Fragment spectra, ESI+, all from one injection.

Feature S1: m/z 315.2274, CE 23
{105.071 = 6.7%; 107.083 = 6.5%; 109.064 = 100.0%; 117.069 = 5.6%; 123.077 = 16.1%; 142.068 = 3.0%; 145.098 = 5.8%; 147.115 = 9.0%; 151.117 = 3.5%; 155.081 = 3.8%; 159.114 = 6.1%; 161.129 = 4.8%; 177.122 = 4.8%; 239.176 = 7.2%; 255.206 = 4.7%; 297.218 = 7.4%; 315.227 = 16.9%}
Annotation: Ion formula probably C21H31O2+. This spectrum alone may not be enough to confirm it. (p = 0.62). RT = 610 s.
Structure candidates for C21H30O2 [M+H]+, most likely first: progesterone, CC(=O)C1CCC2C3CCC4=CC(=O)CCC4(C)C3CCC12C 0.32; C=C1CCC(O)CC1=CC=C1CCCC2(C)C(C(C)=O)CCC12 0.04; CC(=O)C1CCC2C1CCC1(C)C2CCC2=CC(=O)CCC21C 0.04; something else 0.60

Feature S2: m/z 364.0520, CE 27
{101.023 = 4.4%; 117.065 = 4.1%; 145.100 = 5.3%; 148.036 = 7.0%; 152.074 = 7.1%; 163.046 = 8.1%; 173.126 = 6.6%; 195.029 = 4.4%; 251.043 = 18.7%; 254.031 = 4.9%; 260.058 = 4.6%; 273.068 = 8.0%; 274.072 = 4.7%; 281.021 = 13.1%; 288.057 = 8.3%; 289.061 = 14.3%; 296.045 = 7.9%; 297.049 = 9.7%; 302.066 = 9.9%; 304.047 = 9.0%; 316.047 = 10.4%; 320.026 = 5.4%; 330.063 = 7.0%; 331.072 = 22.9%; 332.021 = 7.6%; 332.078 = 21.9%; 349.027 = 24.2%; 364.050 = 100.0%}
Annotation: Precursor loses H2S to 330.063, CH4S to 316.047. By mass alone: 145.100 C11H13+, 101.023 C4H5O3+. Formula: undetermined. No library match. RT = 608 s

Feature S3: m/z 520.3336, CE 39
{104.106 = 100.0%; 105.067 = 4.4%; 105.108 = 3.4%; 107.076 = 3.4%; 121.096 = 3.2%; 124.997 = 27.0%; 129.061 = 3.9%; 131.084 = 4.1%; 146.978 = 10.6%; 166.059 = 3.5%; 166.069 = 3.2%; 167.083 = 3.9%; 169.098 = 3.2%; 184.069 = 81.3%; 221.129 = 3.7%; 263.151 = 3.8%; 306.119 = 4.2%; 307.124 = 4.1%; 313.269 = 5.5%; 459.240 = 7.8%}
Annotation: Ion formula C26H51NO7P+; adduct and structure open. This scan alone may not settle the call. RT = 596 s

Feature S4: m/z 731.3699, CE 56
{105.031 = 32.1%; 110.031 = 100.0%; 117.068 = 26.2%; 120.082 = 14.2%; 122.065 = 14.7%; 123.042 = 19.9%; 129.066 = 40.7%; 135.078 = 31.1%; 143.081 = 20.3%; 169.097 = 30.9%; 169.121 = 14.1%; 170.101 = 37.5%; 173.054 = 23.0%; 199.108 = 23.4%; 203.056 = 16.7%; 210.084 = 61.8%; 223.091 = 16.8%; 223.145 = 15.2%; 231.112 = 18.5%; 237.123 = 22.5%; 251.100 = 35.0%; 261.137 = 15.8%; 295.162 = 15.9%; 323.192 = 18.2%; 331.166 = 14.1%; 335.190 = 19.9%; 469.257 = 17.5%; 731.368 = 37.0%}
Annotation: By mass alone: 173.054 C6H9N2O4+. Formula: undetermined. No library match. RT = 596 s

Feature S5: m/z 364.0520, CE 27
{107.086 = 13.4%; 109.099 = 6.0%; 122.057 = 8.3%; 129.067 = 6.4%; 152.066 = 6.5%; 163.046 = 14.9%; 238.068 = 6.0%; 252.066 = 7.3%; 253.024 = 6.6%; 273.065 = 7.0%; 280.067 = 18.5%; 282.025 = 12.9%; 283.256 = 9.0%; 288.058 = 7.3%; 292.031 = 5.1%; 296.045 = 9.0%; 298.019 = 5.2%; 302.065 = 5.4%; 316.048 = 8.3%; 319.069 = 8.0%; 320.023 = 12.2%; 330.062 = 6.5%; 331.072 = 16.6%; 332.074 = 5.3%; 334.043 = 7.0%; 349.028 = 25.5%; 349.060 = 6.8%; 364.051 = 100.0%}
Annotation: Precursor loses CH4S to 316.048. Formula: undetermined. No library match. RT = 596 s

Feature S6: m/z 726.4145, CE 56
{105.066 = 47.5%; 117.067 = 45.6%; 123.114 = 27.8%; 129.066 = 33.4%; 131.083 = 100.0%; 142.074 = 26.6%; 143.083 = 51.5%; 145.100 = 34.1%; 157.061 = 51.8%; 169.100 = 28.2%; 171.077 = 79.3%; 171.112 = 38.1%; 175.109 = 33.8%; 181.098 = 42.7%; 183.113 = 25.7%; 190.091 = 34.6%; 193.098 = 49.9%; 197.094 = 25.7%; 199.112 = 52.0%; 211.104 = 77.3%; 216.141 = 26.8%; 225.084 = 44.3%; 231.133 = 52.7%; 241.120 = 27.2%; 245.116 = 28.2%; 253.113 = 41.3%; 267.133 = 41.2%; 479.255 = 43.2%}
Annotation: By mass alone: 169.100 C13H13+, 145.100 C11H13+. Formula: undetermined. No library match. RT = 601 s

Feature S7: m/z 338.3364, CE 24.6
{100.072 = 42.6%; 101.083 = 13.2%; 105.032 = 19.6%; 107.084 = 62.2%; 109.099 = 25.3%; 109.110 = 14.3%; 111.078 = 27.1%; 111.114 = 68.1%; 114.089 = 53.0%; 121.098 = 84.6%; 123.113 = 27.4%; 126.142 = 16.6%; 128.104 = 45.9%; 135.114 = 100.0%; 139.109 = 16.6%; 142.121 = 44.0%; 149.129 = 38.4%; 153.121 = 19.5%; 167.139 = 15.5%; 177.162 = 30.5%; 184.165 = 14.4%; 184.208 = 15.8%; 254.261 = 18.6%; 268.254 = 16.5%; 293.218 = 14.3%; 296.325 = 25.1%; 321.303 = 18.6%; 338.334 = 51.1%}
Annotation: Precursor loses C2H2O to 296.325. Formula: undetermined. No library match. RT = 610 s

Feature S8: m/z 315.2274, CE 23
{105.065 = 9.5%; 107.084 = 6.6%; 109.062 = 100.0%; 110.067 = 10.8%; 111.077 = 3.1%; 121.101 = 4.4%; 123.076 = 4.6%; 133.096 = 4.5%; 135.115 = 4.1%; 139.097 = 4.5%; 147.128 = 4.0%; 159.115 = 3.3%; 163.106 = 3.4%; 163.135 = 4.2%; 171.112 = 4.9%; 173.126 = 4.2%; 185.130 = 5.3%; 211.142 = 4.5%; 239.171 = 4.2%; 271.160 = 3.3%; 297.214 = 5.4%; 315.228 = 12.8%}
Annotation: Ion formula C21H31O2+; adduct and structure open. This scan alone may not settle the call. Much of the strong signal is not assigned to this ion. RT = 587 s

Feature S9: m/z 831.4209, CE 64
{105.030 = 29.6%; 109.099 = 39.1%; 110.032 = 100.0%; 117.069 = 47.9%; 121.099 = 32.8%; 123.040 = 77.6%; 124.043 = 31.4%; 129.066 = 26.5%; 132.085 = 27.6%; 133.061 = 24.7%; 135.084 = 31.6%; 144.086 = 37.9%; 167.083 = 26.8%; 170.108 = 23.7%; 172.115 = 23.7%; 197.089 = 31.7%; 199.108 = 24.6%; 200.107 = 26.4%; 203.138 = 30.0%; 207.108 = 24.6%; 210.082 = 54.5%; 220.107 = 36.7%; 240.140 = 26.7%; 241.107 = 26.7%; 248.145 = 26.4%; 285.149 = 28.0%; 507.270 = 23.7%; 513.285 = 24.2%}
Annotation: By mass alone: 117.069 C9H9+. Formula: undetermined. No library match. RT = 602 s

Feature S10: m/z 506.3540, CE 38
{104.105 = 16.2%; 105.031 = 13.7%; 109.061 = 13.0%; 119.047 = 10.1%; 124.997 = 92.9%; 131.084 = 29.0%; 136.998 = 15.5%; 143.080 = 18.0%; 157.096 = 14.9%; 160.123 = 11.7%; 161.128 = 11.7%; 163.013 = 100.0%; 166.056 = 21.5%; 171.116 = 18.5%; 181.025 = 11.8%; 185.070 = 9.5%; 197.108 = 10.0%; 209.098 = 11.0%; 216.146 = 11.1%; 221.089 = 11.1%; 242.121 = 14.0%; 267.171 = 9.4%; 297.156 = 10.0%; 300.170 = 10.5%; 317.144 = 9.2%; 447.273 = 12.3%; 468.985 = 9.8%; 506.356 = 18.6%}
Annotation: Ion formula probably C26H53NO6P+. This scan alone may not settle the call. RT = 593 s

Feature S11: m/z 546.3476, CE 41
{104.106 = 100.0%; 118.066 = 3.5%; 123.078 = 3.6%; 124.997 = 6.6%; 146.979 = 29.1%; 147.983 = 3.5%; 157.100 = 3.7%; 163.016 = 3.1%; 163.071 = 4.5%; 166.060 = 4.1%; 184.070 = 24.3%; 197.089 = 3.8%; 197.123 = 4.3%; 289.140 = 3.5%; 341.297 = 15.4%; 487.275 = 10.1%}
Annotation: Precursor loses C3H9N to 487.275. Ion formula probably C26H54NNaO7P+. (p = 0.72). RT = 587 s

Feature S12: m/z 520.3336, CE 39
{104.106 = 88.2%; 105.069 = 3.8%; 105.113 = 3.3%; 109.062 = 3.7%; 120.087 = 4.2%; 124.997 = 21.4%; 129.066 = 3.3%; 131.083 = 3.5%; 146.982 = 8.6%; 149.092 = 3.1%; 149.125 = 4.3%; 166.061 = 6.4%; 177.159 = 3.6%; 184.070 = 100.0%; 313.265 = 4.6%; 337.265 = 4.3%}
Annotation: Ion formula probably C26H51NO7P+. This scan alone may not settle the call. RT = 585 s

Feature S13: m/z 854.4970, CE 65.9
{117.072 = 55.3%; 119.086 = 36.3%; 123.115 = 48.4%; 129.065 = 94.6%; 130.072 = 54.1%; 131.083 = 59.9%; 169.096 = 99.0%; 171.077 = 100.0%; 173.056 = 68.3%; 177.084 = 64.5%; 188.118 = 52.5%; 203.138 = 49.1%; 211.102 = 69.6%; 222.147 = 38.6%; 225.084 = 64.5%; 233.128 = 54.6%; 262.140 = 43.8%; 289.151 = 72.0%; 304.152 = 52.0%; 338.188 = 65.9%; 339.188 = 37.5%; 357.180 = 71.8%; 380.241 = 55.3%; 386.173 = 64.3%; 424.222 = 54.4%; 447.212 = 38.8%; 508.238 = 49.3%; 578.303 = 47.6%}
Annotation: By mass alone: 129.065 C5H9N2O2+. Formula: undetermined. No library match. RT = 604 s

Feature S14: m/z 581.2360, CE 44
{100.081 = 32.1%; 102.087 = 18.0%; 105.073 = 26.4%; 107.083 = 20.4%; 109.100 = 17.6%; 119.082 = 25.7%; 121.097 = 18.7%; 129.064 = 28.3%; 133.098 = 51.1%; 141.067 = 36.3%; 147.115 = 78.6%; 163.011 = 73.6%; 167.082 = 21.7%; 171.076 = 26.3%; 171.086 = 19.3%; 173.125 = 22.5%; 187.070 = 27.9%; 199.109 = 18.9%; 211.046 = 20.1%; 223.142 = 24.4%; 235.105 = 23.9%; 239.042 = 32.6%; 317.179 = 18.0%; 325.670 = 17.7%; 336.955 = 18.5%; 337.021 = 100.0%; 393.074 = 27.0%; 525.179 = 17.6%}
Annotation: By mass alone: 171.086 C6H11N4O2+, 147.115 C11H15+, 109.100 C8H13+. Formula: undetermined. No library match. RT = 605 s

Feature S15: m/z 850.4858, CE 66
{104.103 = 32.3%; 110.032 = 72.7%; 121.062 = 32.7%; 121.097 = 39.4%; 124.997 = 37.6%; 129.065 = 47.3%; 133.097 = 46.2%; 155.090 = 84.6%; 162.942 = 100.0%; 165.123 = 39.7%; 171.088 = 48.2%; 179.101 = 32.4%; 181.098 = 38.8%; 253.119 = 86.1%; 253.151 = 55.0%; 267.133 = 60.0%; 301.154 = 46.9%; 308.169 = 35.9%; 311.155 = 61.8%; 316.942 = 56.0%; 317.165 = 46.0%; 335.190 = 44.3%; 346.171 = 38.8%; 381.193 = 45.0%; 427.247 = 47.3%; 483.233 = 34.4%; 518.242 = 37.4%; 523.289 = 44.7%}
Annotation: By mass alone: 129.065 C5H9N2O2+. Formula: undetermined. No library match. RT = 593 s

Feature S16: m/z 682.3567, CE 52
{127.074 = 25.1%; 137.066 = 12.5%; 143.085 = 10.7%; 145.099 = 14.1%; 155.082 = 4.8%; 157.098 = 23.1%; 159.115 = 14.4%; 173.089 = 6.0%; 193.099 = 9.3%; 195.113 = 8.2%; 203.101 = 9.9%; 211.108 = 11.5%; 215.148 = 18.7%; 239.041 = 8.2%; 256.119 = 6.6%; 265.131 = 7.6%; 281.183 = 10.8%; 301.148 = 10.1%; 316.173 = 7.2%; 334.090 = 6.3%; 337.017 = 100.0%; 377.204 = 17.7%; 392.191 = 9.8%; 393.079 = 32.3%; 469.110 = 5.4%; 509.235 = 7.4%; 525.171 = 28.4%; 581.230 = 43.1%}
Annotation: By mass alone: 159.115 C12H15+, 145.099 C11H13+, 143.085 C11H11+. Formula: undetermined. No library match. RT = 599 s

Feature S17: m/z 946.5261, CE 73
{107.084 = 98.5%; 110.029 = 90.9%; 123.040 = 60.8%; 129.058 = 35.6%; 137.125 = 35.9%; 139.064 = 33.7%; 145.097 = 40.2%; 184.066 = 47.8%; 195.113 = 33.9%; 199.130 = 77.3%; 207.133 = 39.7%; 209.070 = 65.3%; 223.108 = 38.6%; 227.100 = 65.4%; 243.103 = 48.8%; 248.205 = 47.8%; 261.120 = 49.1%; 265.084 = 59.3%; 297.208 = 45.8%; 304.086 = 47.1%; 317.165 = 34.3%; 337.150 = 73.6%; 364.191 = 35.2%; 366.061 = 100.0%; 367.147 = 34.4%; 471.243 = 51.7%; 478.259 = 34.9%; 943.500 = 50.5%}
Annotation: By mass alone: 107.084 C8H11+. Formula: undetermined. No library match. RT = 585 s

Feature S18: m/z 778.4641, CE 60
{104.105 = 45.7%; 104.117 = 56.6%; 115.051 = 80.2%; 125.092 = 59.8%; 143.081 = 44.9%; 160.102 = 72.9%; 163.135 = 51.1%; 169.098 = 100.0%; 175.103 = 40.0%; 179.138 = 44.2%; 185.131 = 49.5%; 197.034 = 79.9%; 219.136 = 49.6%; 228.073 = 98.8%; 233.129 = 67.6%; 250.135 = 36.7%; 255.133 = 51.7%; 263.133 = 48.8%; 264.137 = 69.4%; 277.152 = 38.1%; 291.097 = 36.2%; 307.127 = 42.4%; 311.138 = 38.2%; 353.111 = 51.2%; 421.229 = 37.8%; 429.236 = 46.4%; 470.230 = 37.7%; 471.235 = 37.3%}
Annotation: By mass alone: 104.117 C4H14N3+, 104.105 C5H14NO+. Possible markers: 104.105 (choline). Formula: undetermined. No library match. RT = 588 s

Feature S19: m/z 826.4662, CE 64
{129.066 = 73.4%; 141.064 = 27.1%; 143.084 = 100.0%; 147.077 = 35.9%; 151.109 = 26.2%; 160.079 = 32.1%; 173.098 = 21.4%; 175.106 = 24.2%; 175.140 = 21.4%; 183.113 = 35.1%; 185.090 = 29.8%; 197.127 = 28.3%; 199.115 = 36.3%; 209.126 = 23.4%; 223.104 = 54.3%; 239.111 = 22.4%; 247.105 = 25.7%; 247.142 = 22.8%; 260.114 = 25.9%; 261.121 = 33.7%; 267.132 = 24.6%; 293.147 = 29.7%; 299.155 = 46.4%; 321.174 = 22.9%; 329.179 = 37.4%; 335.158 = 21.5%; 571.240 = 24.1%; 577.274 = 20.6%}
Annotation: By mass alone: 143.084 C11H11+, 141.064 C6H9N2O2+. Formula: undetermined. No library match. RT = 607 s

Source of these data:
Source: Homo sapiens
Instrument: Agilent 6550 QTOF
Material: follicular fluid
Clinical group: unexplained infertility
Method: RPLC positive mode
Run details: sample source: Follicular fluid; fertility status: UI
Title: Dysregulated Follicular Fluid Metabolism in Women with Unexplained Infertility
